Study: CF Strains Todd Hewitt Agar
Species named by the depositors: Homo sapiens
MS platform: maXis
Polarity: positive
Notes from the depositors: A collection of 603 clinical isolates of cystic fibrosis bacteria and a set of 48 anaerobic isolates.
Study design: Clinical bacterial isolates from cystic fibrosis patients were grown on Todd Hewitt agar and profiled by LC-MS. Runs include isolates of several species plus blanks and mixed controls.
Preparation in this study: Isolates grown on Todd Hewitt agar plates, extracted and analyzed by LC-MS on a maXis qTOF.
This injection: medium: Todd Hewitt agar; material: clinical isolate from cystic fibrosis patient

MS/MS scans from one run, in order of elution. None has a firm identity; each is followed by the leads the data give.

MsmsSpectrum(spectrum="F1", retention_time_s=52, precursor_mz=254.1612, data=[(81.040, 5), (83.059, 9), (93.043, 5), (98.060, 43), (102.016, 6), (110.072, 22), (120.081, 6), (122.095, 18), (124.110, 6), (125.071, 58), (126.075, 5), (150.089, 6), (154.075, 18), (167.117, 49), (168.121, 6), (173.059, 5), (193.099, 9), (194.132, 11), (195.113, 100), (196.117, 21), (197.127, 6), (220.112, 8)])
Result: [M+H]+ of C11H19N5O2; a weak lead is Verpacamide A, NC(N)=NCCCC1NC(=O)C2CCCN2C1=O or something close to it.
Chance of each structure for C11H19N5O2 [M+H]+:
  Verpacamide A, NC(N)=NCCCC1NC(=O)C2CCCN2C1=O (63%)
  not listed (37%)
Fragment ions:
  m/z 83.059 C4H7N2+
  m/z 98.060 C5H8NO+
  m/z 120.081 C8H10N+
  m/z 122.095 C8H12N+
  m/z 125.071 C6H9N2O+
  m/z 167.117 C9H15N2O+ (loss of C2H5N3O)
  m/z 195.113 C10H15N2O2+ (loss of CH5N3)

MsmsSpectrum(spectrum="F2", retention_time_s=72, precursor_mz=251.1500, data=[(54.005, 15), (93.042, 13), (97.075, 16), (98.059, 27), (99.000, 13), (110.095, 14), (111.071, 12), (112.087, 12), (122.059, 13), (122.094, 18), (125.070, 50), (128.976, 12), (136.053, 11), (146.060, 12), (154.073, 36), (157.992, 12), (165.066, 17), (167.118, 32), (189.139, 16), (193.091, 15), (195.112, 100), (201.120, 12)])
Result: Fragments with one fitting formula: 97.075 C5H9N2+. Ranked ion formulas (unconfirmed): C12H19N4O2+ 0.12.

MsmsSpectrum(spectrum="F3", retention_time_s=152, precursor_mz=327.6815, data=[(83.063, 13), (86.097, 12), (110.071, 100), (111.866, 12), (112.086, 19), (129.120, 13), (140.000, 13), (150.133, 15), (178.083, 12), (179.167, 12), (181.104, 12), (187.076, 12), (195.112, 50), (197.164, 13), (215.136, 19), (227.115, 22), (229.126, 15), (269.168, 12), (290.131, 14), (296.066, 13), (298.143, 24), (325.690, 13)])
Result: Fragments with one fitting formula: 86.097 C5H12N+.

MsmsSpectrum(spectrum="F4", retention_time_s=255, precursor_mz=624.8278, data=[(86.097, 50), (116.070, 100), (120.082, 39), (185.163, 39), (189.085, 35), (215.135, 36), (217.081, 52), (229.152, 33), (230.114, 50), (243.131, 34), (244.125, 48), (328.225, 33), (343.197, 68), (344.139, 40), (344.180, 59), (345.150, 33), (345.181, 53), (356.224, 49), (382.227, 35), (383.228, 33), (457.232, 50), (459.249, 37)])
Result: Fragments with one fitting formula: 120.082 C8H10N+, 116.070 C5H10NO2+, 86.097 C5H12N+. Often a marker: 120.082 (phenylalanine immonium), 86.097 (leucine or isoleucine immonium); isomers are possible.

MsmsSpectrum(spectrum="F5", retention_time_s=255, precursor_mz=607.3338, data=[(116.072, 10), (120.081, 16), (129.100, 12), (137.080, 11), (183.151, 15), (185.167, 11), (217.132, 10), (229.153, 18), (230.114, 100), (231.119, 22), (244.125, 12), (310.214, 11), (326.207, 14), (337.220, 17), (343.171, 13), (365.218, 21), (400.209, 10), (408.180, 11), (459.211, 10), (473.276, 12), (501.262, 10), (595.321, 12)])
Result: Fragments with one fitting formula: 120.081 C8H10N+. Often a marker: 120.081 (phenylalanine immonium); isomers are possible.

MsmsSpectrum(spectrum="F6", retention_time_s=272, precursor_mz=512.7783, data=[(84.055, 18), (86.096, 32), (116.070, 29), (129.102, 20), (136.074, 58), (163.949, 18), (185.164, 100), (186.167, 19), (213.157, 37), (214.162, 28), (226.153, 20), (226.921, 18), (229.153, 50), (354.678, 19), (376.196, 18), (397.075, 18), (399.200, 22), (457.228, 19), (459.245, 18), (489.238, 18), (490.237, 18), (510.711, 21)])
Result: Fragments with one fitting formula: 116.070 C5H10NO2+, 86.096 C5H12N+. Often a marker: 86.096 (leucine or isoleucine immonium); isomers are possible.

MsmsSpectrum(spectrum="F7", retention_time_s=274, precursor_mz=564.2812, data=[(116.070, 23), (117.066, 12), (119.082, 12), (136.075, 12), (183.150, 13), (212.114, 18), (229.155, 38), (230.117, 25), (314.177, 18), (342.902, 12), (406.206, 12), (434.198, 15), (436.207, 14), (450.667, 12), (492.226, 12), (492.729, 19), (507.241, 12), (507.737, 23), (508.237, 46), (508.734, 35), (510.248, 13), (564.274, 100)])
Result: Mass differences fit 3 H2O to 510.248. Fragments with one fitting formula: 116.070 C5H10NO2+.

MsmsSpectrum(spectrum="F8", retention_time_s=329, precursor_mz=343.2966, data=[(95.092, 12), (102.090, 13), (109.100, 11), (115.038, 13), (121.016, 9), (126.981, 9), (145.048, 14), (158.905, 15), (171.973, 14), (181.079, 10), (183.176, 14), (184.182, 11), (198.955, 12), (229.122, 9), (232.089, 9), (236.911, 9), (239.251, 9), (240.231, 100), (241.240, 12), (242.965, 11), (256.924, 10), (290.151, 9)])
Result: Ion formula probably C19H39N2O3+. Class: Carboxylic acids and derivatives.
Fragment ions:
  m/z 102.090 C5H12NO+
  m/z 109.100 C8H13+
  m/z 115.038 C5H7O3+
  m/z 240.231 C15H30NO+

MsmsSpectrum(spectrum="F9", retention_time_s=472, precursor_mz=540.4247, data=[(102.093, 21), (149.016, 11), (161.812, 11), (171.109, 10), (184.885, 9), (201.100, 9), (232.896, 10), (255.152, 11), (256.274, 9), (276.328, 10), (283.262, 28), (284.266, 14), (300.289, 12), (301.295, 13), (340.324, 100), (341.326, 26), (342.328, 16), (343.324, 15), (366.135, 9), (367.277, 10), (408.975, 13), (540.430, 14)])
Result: Ion formula probably C31H58NO6+.

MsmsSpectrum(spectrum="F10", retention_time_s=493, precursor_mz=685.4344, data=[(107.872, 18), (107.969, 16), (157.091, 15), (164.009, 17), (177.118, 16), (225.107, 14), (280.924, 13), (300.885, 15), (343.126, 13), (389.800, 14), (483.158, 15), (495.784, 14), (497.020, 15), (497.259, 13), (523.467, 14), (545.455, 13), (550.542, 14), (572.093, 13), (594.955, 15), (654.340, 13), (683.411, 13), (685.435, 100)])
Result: Composition C42H63NaO4P+; not identified further. Another ion of the same compound would help confirm this. Some main peaks are unassigned, so the spectrum may be mixed.

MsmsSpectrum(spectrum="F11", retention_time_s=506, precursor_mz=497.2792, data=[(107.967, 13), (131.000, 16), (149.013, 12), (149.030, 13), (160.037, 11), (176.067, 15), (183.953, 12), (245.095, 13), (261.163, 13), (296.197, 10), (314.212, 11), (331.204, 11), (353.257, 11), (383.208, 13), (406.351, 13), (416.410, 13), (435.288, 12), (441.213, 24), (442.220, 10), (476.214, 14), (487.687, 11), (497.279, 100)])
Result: Ion formula probably C28H43NaO4P+. Another ion of the same compound would help confirm this.

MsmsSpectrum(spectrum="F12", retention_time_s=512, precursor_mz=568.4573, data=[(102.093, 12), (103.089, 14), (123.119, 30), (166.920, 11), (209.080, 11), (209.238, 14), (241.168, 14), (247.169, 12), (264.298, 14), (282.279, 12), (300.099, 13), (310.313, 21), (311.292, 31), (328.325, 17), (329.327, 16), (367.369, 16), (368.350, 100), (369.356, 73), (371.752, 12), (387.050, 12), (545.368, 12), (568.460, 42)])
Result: Ion formula probably C33H62NO6+. A better scan would help confirm this.

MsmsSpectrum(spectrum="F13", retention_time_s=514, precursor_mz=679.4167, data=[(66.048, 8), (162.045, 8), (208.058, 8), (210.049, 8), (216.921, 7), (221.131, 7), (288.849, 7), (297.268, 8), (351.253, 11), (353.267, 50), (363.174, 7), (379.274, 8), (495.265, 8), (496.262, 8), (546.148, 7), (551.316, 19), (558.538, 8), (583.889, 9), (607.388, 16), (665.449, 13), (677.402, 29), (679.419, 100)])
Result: Ion formula probably C39H60NaO8+. Another ion of the same compound would help confirm this.

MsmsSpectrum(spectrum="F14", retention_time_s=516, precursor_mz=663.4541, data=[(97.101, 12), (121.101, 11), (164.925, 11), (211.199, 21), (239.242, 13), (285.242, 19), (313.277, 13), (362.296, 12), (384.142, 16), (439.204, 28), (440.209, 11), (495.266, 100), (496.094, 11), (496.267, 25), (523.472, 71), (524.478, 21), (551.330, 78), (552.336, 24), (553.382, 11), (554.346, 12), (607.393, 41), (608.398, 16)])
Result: C42H64O4P+; most likely C42H63O4P as [M+H]+. No structure assigned. Class: Organic phosphoric acids and derivatives.
Chance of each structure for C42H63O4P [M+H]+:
  Tris(2,4-di-tert-butylphenyl)phosphate, CC(C)(C)c1ccc(OP(=O)(Oc2ccc(C(C)(C)C)cc2C(C)(C)C)Oc2ccc(C(C)(C)C)cc2C(C)(C)C)c(C(C)(C)C)c1 (43%)
  tris(2,6-ditert-butylphenyl) phosphate, CC(C)(C)c1cccc(C(C)(C)C)c1OP(=O)(Oc1c(C(C)(C)C)cccc1C(C)(C)C)Oc1c(C(C)(C)C)cccc1C(C)(C)C (9%)
  tris(2,5-ditert-butylphenyl) phosphate, CC(C)(C)c1ccc(C(C)(C)C)c(OP(=O)(Oc2cc(C(C)(C)C)ccc2C(C)(C)C)Oc2cc(C(C)(C)C)ccc2C(C)(C)C)c1 (3%)
  not listed (45%)
Fragment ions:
  m/z 97.101 C7H13+
  m/z 121.101 C9H13+
  m/z 439.204 C26H32O4P+
  m/z 495.266 C30H40O4P+
  m/z 551.330 C34H48O4P+
  m/z 553.382 C35H54O3P+
  m/z 607.393 C38H56O4P+ (loss of C4H8)

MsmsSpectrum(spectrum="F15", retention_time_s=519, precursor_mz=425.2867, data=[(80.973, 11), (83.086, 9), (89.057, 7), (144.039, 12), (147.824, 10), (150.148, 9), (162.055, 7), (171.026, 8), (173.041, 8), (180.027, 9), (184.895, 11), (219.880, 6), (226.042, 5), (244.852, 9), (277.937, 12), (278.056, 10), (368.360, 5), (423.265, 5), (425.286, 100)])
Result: Ion formula probably C22H42NaO6+. A better scan would help confirm this.

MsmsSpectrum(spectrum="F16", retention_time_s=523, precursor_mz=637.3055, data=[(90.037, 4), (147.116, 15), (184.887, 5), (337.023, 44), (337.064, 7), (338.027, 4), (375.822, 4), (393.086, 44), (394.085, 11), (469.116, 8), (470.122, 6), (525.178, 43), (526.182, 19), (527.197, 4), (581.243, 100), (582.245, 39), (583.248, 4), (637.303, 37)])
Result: Ion formula probably C33H51O8P2+.
Chance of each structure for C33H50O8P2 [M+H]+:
  CC(C)(C)c1ccc(OP2(=O)OCC3(CO2)COP(=O)(Oc2ccc(C(C)(C)C)cc2C(C)(C)C)OC3)c(C(C)(C)C)c1 (47%)
  not listed (53%)
Fragment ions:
  m/z 147.116 C11H15+
  m/z 393.086 C15H23O8P2+
  m/z 469.116 C21H27O8P2+
  m/z 525.178 C25H35O8P2+
  m/z 527.197 C25H37O8P2+
  m/z 581.243 C29H43O8P2+ (loss of C4H8)
  m/z 637.303 C33H51O8P2+ precursor

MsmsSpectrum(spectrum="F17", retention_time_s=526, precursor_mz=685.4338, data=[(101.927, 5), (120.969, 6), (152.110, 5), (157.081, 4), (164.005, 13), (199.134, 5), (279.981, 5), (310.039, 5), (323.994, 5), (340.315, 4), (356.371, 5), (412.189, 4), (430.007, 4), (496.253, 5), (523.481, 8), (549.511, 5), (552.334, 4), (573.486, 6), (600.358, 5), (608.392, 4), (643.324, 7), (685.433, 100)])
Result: Composition C42H63NaO4P+; not identified further. Another ion of the same compound would help confirm this.

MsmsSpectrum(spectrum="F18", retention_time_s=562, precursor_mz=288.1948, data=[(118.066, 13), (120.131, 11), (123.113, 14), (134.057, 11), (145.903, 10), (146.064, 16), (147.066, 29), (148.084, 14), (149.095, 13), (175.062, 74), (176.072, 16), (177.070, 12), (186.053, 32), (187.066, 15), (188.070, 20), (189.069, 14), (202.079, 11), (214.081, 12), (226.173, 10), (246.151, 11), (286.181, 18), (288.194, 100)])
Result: Ion formula probably C18H26NO2+.

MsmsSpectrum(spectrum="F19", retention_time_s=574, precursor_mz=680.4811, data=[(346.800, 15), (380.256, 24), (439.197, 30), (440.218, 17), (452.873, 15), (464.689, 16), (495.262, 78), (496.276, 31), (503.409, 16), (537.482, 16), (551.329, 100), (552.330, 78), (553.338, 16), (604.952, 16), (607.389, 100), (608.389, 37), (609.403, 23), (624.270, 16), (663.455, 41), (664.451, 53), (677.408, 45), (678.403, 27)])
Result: Ion formula probably C42H67NO4P+.
Fragment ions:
  m/z 495.262 C30H40O4P+
  m/z 551.329 C34H48O4P+
  m/z 553.338 C34H50O4P+
  m/z 607.389 C38H56O4P+ (loss of C4H11N)
  m/z 608.389 C37H55NO4P+ (loss of C5H12)
  m/z 609.403 C38H58O4P+ (loss of C4H9N)
  m/z 663.455 C42H64O4P+ (loss of NH3)
  m/z 664.451 C41H63NO4P+ (loss of CH4)

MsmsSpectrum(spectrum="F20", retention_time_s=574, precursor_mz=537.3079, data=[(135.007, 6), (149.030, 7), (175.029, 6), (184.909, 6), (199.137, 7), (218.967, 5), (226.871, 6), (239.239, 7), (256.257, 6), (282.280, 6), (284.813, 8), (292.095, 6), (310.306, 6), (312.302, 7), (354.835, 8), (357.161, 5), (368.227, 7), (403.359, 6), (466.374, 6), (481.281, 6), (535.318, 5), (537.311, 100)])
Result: Ion formula probably C31H47NaO4P+. Another ion of the same compound would help confirm this.

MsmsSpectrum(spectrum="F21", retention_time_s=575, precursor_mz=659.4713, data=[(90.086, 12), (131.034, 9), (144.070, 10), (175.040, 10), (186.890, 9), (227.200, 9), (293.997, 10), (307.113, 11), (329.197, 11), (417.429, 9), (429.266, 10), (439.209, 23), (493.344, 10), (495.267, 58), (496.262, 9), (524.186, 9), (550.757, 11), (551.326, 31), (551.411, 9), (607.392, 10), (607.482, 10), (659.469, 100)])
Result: Ion formula probably C34H68NaO10+. Another ion of the same compound would help confirm this. Some main peaks are unassigned, so the spectrum may be mixed.

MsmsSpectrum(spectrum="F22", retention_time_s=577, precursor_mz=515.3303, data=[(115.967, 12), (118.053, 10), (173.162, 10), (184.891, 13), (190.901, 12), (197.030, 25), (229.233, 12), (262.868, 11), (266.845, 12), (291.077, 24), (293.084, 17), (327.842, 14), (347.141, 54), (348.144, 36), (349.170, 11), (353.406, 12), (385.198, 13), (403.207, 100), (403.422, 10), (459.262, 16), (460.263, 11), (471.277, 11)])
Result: Ion formula probably C31H48O4P+. A better scan would help confirm this. Some main peaks are unassigned, so the spectrum may be mixed.
